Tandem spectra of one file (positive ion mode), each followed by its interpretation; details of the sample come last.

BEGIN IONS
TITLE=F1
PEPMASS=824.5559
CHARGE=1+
60.0817 4
86.0972 18 C5H12N+
125.0002 9
184.0737 100
185.0773 2
824.5579 11 C44H84KNO8P+ (precursor)
END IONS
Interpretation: Probably PC 36:2, C44H84NO8P, as [M+K]+. This ion alone may not settle the call. Confidence 0.73. RT 11.1 min.

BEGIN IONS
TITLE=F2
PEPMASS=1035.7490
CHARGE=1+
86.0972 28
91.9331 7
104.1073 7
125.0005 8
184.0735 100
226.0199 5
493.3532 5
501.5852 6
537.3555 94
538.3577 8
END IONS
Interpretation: By mass alone: 104.1073 C5H14NO+, 86.0972 C5H12N+. No confident formula. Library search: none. RT 10.7 min.

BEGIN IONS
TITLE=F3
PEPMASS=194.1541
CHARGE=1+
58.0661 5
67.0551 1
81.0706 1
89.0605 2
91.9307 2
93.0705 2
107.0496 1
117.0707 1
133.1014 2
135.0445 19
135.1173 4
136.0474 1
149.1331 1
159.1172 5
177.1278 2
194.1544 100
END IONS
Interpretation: C12H20NO+; most likely C12H19NO as [M+H]+. No structure assigned. RT 11.0 min.

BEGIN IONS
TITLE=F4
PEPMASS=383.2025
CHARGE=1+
57.0706 2 C4H9+
59.0501 4 C3H7O+
59.0612 7
81.0706 18 C6H9+
87.0449 4 C4H7O2+
91.9300 13
93.0703 2 C7H9+
95.0860 6 C7H11+
103.0759 16 C5H11O2+
123.9909 2
127.8520 2
133.1019 2 C10H13+
135.1179 2 C10H15+
157.1016 3 C12H13+
161.0973 2 C11H13O+
171.8423 2
175.1326 2 C9H19O3+
249.7509 2
267.1201 3 C12H20NaO5+
327.1409 3 C14H24NaO7+
367.3973 2
383.2042 100 C18H32NaO7+ (precursor)
END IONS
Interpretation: [M+Na]+ of C18H32O7; best candidate, uncertain: Tributyl citrate, CCCCOC(=O)CC(O)(CC(=O)OCCCC)C(=O)OCCCC. This ion alone may not settle the call. Confidence 0.65. RT 10.8 min.

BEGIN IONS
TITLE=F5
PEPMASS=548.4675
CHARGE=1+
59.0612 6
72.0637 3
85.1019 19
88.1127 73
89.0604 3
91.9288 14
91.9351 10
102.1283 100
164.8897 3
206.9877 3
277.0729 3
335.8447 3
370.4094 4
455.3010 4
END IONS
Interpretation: By mass alone: 102.1283 C6H16N+, 88.1127 C5H14N+, 85.1019 C6H13+. Ranked ion formulas (unconfirmed): C34H62NO4+, score 0.57. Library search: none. RT 10.9 min.

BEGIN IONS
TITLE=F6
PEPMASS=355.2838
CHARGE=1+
57.0708 16 C4H9+
59.0500 23 C3H7O+
67.0551 3
71.0864 8 C5H11+
81.0706 4
85.1017 5 C6H13+
87.0448 12 C4H7O2+
89.0603 3
91.9299 2
95.0861 6 C7H11+
101.0966 3
103.0759 100 C5H11O2+
104.0792 9
109.1017 3
119.0707 3
127.1121 6 C8H15O+
155.1433 4 C10H19O+
175.1332 7 C9H19O3+
355.2845 23 C21H39O4+ (precursor)
END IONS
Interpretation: Ion formula C21H39O4+; adduct and structure open. This scan alone may not settle the call. Confidence 0.95. RT 10.7 min.

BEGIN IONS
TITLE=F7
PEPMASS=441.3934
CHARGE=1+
57.0708 35 C4H9+
59.0613 100
62.9338 4
71.0864 41 C5H11+
85.1019 22 C6H13+
87.0451 7 C4H7O2+
91.9305 38
101.0605 40 C5H9O2+
111.0446 31 C6H7O2+
127.9252 4
129.0550 44 C6H9O3+
147.0656 42 C6H11O4+
311.2596 6 C19H35O3+
364.9442 5
418.2181 5
END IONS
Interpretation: C27H53O4+; most likely C27H52O4 as [M+H]+. No structure assigned. Confidence 0.89. RT 11.0 min.
Possible structures for C27H52O4 [M+H]+ (probability): CCCCCCCCCCCCCOC(=O)CCCCC(=O)OCCCCCCCC (in silico), p=0.14 | other, p=0.86

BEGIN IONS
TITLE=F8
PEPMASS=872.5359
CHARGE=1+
76.8846 3
86.0972 20 C5H12N+
91.9298 3
125.0004 5
146.9828 4
183.2346 3
184.0737 100
224.0383 3
331.0302 3
615.5046 3
872.5352 13 C47H80NNaO10P+ (precursor)
END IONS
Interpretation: Tentative composition C47H80NNaO10P+. This ion alone may not settle the call. Confidence 0.69. RT 10.9 min.

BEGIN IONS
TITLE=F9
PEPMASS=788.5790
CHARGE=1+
86.0971 21 C5H12N+
91.9274 4
91.9336 13
125.0001 10 C2H6O4P+
184.0737 100 C5H15NO4P+
185.0774 3
361.8231 2
756.5555 4
END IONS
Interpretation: Tentative composition C43H83NO9P+. RT 10.7 min.

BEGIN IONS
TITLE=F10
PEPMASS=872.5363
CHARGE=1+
71.0738 2
86.0971 27 C5H12N+
91.9301 14
104.1074 2
125.0003 5
146.9821 5 C2H5NaO4P+
175.9671 3
184.0738 100
185.0771 4
307.3349 3
321.0537 3
352.9286 3
374.1729 3
569.5380 3
653.5106 3
752.5251 4
872.5308 11
END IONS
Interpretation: Tentative composition C47H80NNaO10P+. This ion alone may not settle the call. Confidence 0.83. RT 11.2 min.

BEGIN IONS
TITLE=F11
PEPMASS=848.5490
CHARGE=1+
60.0817 3
86.0971 18 C5H12N+
91.9326 4
125.0003 10
146.9817 6 C2H5NaO4P+
184.0736 100
185.0772 3
848.5592 8
END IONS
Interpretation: Tentative composition C45H80NNaO10P+. This ion alone may not settle the call. Confidence 0.72. RT 10.8 min.

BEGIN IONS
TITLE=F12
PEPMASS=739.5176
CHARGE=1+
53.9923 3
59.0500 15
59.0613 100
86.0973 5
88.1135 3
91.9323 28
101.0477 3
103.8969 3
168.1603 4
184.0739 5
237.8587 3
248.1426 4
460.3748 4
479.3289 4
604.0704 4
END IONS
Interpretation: By mass alone: 86.0973 C5H12N+, 59.0613 C2H7N2+, 59.0500 C3H7O+. No confident formula. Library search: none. RT 10.8 min.

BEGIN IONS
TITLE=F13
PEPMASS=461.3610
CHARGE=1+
57.0708 59 C4H9+
59.0613 100
71.0864 65 C5H11+
73.0473 3
85.1019 85 C6H13+
91.0580 5
91.9287 16
91.9350 10
99.1176 6 C7H15+
102.1283 30
134.9416 3
149.0236 70 C8H5O3+
150.0373 3
289.0774 4
320.8843 5
422.7548 4
END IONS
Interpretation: Ion formula C29H49O4+; adduct and structure open. This scan alone may not settle the call. Confidence 0.94. RT 10.9 min.

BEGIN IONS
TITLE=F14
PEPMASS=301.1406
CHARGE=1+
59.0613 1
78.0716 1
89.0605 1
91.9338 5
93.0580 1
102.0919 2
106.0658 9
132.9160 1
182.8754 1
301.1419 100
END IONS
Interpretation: By mass alone: 106.0658 C7H8N+, 89.0605 C4H9O2+, 59.0613 C2H7N2+. No confident formula. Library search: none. RT 11.1 min.

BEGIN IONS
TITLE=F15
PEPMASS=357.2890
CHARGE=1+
57.0708 66 C4H9+
58.0741 19
59.0500 26 C3H7O+
60.0535 5
67.0551 15 C5H7+
71.0864 25 C5H11+
72.0897 4
81.0706 15 C6H9+
85.1019 13 C6H13+
87.0447 6 C4H7O2+
91.9323 4
95.0861 18 C7H11+
96.0898 12
103.0760 100 C5H11O2+
104.0793 46
105.0803 23
109.1018 4 C8H13+
127.1120 19 C8H15O+
128.1154 13
155.1434 10 C10H19O+
156.1471 14
357.2908 32 C18H37N4O3+ (precursor)
END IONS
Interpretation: Tentative composition C18H37N4O3+. This spectrum alone may not be enough to confirm it. Confidence 0.54. RT 10.7 min.

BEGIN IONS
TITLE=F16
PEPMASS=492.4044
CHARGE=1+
59.0613 13
85.1020 13 C6H13+
88.1127 5 C5H14N+
91.9305 7
102.1284 100 C6H16N+
103.1319 4
END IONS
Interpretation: Tentative composition C30H54NO4+. Confidence 0.65. RT 11.2 min.

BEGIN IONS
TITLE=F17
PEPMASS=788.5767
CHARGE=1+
60.0817 3
86.0972 19 C5H12N+
91.9305 2
125.0005 13 C2H6O4P+
145.8142 2
184.0736 100 C5H15NO4P+
185.0769 4
314.1916 2
567.1445 2
633.4693 2
706.0725 3
END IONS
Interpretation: Tentative composition C43H83NO9P+. RT 11.1 min.

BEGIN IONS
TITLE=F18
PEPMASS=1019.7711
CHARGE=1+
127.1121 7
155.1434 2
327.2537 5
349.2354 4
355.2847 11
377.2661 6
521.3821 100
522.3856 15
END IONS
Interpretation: Ion formula C58H108NaO12+; adduct and structure open. Much of the strong signal is not assigned to this ion. RT 10.8 min.

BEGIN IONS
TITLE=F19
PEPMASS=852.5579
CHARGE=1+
67.0551 26 C5H7+
69.0709 7 C5H9+
71.0738 4
71.0864 7 C5H11+
81.0708 31 C6H9+
83.0862 7 C6H11+
85.1019 9 C6H13+
86.0970 29
91.9286 8
91.9343 11
95.0861 20 C7H11+
109.1017 16 C8H13+
125.0000 7 C2H6O4P+
175.0461 4
184.0737 100 C5H15NO4P+
185.0765 4
492.5985 4
496.1432 4
538.6887 4
575.5052 86 C37H67O4+
576.5068 19
712.2348 6
END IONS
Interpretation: Ion formula C43H83NO13P+; adduct and structure open. This scan alone may not settle the call. Confidence 0.97. RT 10.7 min.

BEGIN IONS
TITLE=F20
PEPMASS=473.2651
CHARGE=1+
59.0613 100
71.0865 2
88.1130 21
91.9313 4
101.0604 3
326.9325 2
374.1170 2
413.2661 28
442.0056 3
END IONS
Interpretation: By mass alone: 88.1130 C5H14N+, 59.0613 C2H7N2+. Ranked ion formulas (unconfirmed): C26H37N2O6+, score 0.14. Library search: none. RT 11.1 min.

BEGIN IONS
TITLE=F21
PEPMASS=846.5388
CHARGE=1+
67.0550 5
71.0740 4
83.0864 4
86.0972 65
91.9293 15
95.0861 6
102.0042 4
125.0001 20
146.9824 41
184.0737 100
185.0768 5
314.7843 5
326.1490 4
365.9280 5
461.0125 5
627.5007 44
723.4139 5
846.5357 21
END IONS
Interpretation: By mass alone: 95.0861 C7H11+, 86.0972 C5H12N+, 67.0550 C5H7+. No confident formula. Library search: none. RT 11.3 min.

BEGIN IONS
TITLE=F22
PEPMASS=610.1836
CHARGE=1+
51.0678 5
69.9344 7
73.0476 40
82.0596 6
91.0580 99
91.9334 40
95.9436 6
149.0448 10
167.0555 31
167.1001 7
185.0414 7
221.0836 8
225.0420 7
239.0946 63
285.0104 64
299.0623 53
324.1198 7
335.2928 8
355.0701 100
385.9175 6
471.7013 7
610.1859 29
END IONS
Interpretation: Likely siloxane background ion. Confidence 0.95. RT 11.0 min.

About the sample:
Species: Homo sapiens
Mass spectrometer: Q-Exactive
Study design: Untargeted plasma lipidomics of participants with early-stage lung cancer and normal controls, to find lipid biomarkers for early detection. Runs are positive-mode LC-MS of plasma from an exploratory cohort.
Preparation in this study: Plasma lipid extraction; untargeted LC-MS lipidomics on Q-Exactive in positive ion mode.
Clinical group: early-stage lung cancer
Method: positive mode LC-MS, Q-Exactive
Material: plasma
Dataset: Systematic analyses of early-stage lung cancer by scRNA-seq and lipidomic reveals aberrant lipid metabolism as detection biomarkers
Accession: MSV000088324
